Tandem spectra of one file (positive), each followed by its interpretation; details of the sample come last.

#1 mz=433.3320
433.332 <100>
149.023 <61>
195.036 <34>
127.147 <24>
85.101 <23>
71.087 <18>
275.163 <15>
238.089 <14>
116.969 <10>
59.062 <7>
Tentative composition C27H45O4+. The call may need more than this one scan. Retention 310 s.

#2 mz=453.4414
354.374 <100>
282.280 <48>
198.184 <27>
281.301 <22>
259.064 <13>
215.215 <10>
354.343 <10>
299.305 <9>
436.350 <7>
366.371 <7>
C28H57N2O2+; most likely C28H56N2O2 as [M+H]+. No structure assigned. This scan alone may not settle the call. Estimated probability 0.75. Retention 310 s.
Candidates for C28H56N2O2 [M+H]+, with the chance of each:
  N-[2-(octanoylamino)ethyl]octadecanamide, CCCCCCCCCCCCCCCCCC(=O)NCCNC(=O)CCCCCCC: 0.34
  other: 0.66

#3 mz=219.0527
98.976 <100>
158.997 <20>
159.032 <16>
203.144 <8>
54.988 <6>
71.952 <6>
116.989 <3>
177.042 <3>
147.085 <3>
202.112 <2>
Reads as metal adduct ion. Estimated probability 0.60. Retention 312 s.

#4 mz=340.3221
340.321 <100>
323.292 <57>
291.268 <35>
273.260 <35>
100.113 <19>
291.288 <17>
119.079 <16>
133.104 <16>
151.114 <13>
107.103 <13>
Tentative composition C21H42NO2+. This scan alone may not settle the call. Retention 312 s.

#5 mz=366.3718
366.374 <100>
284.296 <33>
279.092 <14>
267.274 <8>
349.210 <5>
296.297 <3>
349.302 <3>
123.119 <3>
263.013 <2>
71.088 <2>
C24H48NO+; most likely C24H47NO as [M+H]+. No structure assigned. Estimated probability 0.80. Retention 312 s.

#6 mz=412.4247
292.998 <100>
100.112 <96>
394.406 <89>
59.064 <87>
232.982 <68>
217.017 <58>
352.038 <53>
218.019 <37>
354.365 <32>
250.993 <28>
Low-mass fragments fit 100.112 C6H14N+. Retention 313 s.

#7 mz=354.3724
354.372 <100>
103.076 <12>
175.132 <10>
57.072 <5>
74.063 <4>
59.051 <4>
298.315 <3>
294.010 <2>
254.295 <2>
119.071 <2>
Tentative composition C23H48NO+. This scan alone may not settle the call. Retention 315 s.

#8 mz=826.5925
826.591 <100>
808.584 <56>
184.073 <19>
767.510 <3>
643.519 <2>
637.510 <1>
C46H85NO9P+; most likely C46H84NO9P as [M+H]+. No structure assigned. Estimated probability 0.73. Retention 321 s.

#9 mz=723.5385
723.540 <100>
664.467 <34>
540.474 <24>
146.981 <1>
A weak lead: SM 34:2;O2, C39H77N2O6P, [M+Na]+. Estimated probability 0.55. Retention 324 s.

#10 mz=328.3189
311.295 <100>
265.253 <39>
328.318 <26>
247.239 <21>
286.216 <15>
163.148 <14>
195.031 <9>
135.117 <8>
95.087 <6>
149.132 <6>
Formula candidates: C20H42NO2+ (score 0.72, explains 43%). Top candidate: [M+H]+ of C20H41NO2. Retention 325 s.

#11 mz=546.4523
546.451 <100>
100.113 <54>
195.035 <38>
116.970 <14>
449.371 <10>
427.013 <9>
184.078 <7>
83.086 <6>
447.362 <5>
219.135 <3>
Low-mass fragments fit 100.113 C6H14N+, 83.086 C6H11+. Retention 328 s.

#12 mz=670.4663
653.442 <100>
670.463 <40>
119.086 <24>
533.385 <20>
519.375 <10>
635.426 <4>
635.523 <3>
C40H64NO7+; most likely C40H60O7 as [M+NH4]+. No structure assigned. Estimated probability 0.78. Retention 328 s.
Candidates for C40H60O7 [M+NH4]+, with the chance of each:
  CCCCCCCCCCCCCCCCCC(=O)OCC(O)C1OC(c2ccc(C)cc2)OC2COC(c3ccc(C)cc3)OC21: 0.30
  CCCCCCCCCCCCCCCCCC(=O)OCC(O)C1OC(c2ccc(C)c(C)c2)OC2COC(c3ccccc3)OC21 (in silico): 0.03
  CCCCCCCCCCCCCCCC(=O)OCC(O)C1OC(c2ccc(CC)cc2)OC2COC(c3ccc(CC)cc3)OC21 (in silico): 0.03
  other: 0.64

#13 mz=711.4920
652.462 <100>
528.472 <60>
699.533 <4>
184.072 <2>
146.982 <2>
Tentative composition C42H67N2O7+. This ion alone may not settle the call. Retention 332 s.

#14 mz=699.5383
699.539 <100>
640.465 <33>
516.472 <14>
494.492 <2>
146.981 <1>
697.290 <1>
C37H77N2NaO6P+; most likely C37H77N2O6P as [M+Na]+. No structure assigned. Estimated probability 0.96. Retention 333 s.

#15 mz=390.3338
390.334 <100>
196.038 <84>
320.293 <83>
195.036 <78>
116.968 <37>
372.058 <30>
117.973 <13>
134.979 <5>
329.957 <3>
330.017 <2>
The ion is C23H45NNaO2+. This ion alone may not settle the call. Retention 338 s.

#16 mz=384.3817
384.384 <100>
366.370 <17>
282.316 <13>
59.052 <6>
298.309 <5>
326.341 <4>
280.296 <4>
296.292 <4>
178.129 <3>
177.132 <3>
No confident match or formula. Retention 340 s.

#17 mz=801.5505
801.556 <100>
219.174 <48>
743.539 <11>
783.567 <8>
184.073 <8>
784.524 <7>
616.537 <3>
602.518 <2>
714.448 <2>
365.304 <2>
[M+NH4]+ of C48H69N3O6; best candidate, uncertain: Irganox 3114, CC(C)(C)c1cc(Cn2c(=O)n(Cc3cc(C(C)(C)C)c(O)c(C(C)(C)C)c3)c(=O)n(Cc3cc(C(C)(C)C)c(O)c(C(C)(C)C)c3)c2=O)cc(C(C)(C)C)c1O. Class: Benzene and substituted derivatives. This scan alone may not settle the call. Estimated probability 0.60. Retention 346 s.
Candidates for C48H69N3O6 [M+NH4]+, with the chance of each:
  Irganox 3114, CC(C)(C)c1cc(Cn2c(=O)n(Cc3cc(C(C)(C)C)c(O)c(C(C)(C)C)c3)c(=O)n(Cc3cc(C(C)(C)C)c(O)c(C(C)(C)C)c3)c2=O)cc(C(C)(C)C)c1O: 0.60
  other: 0.40

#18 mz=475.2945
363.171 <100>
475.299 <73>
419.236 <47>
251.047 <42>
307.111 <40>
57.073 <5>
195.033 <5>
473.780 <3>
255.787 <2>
[M+H]+ of C28H43O4P; best candidate, uncertain: bis(2,4-ditert-butylphenyl) hydrogen phosphate, CC(C)(C)c1ccc(OP(=O)(O)Oc2ccc(C(C)(C)C)cc2C(C)(C)C)c(C(C)(C)C)c1. Estimated probability 0.59. Retention 348 s.
Candidates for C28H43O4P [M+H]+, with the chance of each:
  bis(2,4-ditert-butylphenyl) hydrogen phosphate, CC(C)(C)c1ccc(OP(=O)(O)Oc2ccc(C(C)(C)C)cc2C(C)(C)C)c(C(C)(C)C)c1: 0.59
  other: 0.41

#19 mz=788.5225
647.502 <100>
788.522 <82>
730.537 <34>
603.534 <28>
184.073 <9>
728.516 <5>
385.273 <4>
Tentative composition C45H75NO8P+. This scan alone may not settle the call. Retention 364 s.

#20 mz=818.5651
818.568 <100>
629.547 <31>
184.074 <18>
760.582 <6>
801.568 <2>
Tentative composition C47H81NO8P+. Estimated probability 0.51. Retention 365 s.

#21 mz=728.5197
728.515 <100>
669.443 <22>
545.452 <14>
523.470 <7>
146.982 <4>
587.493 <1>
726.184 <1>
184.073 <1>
C38H76NNaO8P+; most likely C38H76NO8P as [M+Na]+. No structure assigned. Class: Glycerophospholipids. Estimated probability 0.75. Retention 367 s.

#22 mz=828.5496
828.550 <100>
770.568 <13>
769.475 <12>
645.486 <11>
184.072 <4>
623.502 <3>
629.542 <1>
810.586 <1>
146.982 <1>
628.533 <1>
The ion is C46H80NNaO8P+. Class: Glycerophospholipids. Estimated probability 0.92. Retention 370 s.

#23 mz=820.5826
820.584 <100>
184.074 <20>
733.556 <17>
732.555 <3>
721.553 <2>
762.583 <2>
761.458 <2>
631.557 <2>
Tentative composition C47H83NO8P+. Class: Glycerophospholipids. Estimated probability 0.85. Retention 380 s.

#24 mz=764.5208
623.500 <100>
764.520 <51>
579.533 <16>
The ion is C43H75NO8P+. Retention 383 s.

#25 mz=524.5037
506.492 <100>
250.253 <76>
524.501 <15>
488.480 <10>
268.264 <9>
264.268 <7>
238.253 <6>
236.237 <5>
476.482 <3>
A weak lead: Cer 33:1;O2, C33H65NO3, [M+H]+. Estimated probability 0.52. Retention 397 s.

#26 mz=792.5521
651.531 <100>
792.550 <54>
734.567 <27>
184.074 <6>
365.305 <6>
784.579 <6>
The ion is C45H79NO8P+. Retention 405 s.

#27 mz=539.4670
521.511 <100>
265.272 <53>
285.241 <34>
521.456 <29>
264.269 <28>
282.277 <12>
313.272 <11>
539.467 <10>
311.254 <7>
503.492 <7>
Tentative composition C33H63O5+. Some main peaks are unassigned, so the spectrum may be mixed. Retention 422 s.

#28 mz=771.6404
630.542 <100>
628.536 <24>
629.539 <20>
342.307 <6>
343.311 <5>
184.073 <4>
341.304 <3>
Tentative composition C44H88N2O6P+. Retention 423 s.

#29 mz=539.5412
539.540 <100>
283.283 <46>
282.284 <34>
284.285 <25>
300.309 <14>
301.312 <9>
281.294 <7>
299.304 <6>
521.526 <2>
Tentative composition C34H69N2O2+. The selected precursor is its M+2 isotope peak. Retention 432 s.

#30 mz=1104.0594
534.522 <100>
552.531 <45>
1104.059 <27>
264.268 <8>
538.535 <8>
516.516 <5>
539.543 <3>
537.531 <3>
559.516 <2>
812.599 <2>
Tentative composition C70H139N2O6+. Some main peaks are unassigned, so the spectrum may be mixed. Retention 436 s.

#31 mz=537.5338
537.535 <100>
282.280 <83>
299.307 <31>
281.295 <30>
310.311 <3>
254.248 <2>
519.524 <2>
Likely N-[2-(hexadecanoylamino)ethyl]hexadecanamide, CCCCCCCCCCCCCCCC(=O)NCCNC(=O)CCCCCCCCCCCCCCC or a close isomer (C34H68N2O2, [M+H]+). Class: Fatty Acyls. Estimated probability 0.73. Retention 437 s.
Candidates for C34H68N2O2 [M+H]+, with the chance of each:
  N-[2-(hexadecanoylamino)ethyl]hexadecanamide, CCCCCCCCCCCCCCCC(=O)NCCNC(=O)CCCCCCCCCCCCCCC: 0.73
  2-hexyl-N-[2-(2-hexyldecanoylamino)ethyl]decanamide, CCCCCCCCC(CCCCCC)C(=O)NCCNC(=O)C(CCCCCC)CCCCCCCC: 0.04
  other: 0.23

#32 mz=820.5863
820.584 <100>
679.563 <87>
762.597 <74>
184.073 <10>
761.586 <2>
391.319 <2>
Tentative composition C47H83NO8P+. Retention 438 s.

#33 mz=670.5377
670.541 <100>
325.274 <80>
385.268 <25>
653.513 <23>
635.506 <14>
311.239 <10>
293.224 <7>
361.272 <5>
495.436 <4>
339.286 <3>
Tentative composition C42H72NO5+. Retention 440 s.

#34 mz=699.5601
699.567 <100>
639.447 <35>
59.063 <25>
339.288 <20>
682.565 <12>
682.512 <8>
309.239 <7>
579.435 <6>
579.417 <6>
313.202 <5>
Tentative composition C43H75N2O5+. This ion alone may not settle the call. Retention 443 s.

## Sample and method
Organism or sample type: Homo sapiens
Run details: material: cultured liver cells; strain: Huh-7; method: positive mode QTOF
Project: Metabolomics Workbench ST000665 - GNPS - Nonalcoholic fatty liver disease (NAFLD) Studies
